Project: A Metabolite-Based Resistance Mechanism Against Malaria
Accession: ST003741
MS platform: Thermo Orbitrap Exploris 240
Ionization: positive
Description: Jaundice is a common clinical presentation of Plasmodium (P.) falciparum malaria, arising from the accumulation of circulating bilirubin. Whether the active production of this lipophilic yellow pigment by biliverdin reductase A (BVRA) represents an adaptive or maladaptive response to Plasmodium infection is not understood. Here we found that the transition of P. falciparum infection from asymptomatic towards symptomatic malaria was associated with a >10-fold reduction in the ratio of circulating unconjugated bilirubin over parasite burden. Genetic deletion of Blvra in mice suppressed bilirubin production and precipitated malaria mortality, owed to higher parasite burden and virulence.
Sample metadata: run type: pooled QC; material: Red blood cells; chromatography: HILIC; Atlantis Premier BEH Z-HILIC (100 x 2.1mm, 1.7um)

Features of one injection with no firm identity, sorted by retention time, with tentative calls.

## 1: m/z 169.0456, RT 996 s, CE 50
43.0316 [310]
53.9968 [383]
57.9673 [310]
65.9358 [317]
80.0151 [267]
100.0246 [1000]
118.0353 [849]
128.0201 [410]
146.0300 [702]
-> Reads as magnesium adduct ion (MgC5H9N2O3+).

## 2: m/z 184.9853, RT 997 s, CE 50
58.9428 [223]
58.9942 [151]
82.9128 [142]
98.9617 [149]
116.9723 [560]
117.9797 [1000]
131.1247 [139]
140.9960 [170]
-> Likely inorganic or metal-containing ion.

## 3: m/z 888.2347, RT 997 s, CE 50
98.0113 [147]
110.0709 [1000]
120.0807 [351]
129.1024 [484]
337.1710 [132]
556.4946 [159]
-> Small ions: 129.1024 C6H13N2O+, 120.0807 C8H10N+, 110.0709 C5H8N3+. No confident formula. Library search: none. The spectrum may be mixed.
